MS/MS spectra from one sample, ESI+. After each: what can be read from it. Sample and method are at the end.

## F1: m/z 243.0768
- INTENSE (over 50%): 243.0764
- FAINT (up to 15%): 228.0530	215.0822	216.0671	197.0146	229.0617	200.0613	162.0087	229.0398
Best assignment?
Tentative composition C13H11N2O3+. (p = 0.58). Retention time: 3.5 min.
Fragment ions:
  m/z 215.0822 C12H11N2O2+
  m/z 228.0530 C12H8N2O3+•
  m/z 229.0617 C12H9N2O3+
  m/z 243.0764 precursor

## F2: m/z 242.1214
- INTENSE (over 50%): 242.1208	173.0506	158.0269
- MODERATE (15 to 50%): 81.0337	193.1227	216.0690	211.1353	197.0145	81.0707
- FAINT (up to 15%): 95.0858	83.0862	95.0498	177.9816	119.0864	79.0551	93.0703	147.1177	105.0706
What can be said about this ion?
Candidate ion formulas, none certain: C12H20NO2S+ (score 0.70, explains 71%). The first would be C12H19NO2S as [M+H]+. Under C12H20NO2S+: main product ions: 193.1227 C12H17O2+, 158.0269 C6H8NO2S+, 147.1177 C11H15+, 119.0864 C9H11+, 105.0706 C8H9+, 95.0858 C7H11+, 95.0498 C6H7O+, 93.0703 C7H9+, 83.0862 C6H11+, 81.0707 C6H9+, 81.0337 C5H5O+, 79.0551 C6H7+. Retention time: 3.6 min.

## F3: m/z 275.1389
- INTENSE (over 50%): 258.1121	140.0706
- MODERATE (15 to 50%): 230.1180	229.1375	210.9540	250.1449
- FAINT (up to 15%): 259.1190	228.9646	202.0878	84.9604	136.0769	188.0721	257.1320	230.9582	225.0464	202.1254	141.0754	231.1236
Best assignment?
Ion formula C15H19N2O3+; adduct and structure open. A better scan would help confirm this. (p = 0.96). Retention time: 3.7 min.
Fragment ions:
  m/z 140.0706 C7H10NO2+
  m/z 230.1180 C14H16NO2+
  m/z 258.1121 C15H16NO3+
  m/z 259.1190 C15H17NO3+•

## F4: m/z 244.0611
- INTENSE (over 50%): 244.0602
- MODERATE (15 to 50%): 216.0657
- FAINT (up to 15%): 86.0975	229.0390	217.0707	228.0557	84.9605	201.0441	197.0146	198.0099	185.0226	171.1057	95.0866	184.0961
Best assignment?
Ion C13H10NO4+, likely [M+H]+ of C13H9NO4; structure open. (p = 0.73). Retention time: 3.5 min.
Fragment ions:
  m/z 216.0657 C12H10NO3+
  m/z 244.0602 precursor

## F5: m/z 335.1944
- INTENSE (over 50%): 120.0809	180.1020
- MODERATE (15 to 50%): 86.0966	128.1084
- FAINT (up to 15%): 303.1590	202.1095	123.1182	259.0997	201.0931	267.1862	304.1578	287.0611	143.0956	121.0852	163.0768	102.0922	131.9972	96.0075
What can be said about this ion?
Tentatively COC(=O)C(Cc1ccccc1)NC(=O)C(CC(C)C)NC(C)=O or a related isomer (C18H26N2O4, [M+H]+). Class: Carboxylic acids and derivatives. (p = 0.60). Retention time: 3.7 min.
Fragment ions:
  m/z 86.0966 C5H12N+
  m/z 120.0809 C8H10N+
  m/z 180.1020 C10H14NO2+
Chance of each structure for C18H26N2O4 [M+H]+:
  COC(=O)C(Cc1ccccc1)NC(=O)C(CC(C)C)NC(C)=O: 0.60
  other: 0.40

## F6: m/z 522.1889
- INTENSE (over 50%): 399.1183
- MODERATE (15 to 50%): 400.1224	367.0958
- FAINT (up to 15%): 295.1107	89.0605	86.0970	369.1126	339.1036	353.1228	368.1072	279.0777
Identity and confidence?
Fragments with one fitting formula: 89.0605 C4H9O2+, 86.0970 C5H12N+. Retention time: 3.5 min.

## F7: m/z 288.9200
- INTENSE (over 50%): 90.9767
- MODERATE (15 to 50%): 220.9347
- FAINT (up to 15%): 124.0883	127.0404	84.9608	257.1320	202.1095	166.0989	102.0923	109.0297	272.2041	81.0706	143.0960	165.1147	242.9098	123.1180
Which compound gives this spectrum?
Reads as inorganic or metal-containing ion. (p = 0.80). Retention time: 3.6 min.

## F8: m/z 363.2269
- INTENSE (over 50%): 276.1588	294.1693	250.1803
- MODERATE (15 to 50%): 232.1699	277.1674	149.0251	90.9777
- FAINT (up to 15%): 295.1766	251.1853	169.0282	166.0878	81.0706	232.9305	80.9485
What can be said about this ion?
Fragments with one fitting formula: 81.0706 C6H9+. Candidate ion formulas, none certain: C20H31N2O4+ (score 0.37, explains 80%). Retention time: 3.5 min.

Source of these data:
Sample origin: Zea mays with Bacillus subtilis
MS platform: Q-Exactive
Preparation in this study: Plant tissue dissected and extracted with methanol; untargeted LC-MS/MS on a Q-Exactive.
Material: corn plant tissue
Extract: methanol
Treatment: Bacillus subtilis inoculation
Data set: Corn-Bacillus Interaction V
